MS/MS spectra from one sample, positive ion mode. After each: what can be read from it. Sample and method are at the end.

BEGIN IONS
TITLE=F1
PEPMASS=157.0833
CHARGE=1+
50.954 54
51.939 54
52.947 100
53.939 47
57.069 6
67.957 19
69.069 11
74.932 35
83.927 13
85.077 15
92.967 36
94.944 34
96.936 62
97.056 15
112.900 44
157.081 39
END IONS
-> Fragments with one fitting formula: 85.077 C4H9N2+, 57.069 C4H9+. Formula: undetermined. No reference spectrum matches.

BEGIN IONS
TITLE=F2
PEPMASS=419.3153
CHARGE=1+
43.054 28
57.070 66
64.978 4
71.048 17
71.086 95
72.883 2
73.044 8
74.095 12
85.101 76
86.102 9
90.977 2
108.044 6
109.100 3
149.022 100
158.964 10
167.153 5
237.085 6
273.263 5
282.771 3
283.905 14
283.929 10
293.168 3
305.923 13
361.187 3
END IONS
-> Ion formula probably C26H43O4+. The call may need more than this one scan.
Fragment ions: m/z 85.101 C6H13+; m/z 71.086 C5H11+; m/z 57.070 C4H9+; m/z 43.054 C3H7+

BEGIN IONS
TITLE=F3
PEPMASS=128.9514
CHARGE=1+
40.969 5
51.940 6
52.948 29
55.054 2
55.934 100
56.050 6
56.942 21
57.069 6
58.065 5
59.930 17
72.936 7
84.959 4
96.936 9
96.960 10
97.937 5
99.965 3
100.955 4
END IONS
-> Likely inorganic or metal-containing ion.

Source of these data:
Organism or sample type: Homo sapiens
Acquired on: 6545 Q-TOF LC/MS
Dataset: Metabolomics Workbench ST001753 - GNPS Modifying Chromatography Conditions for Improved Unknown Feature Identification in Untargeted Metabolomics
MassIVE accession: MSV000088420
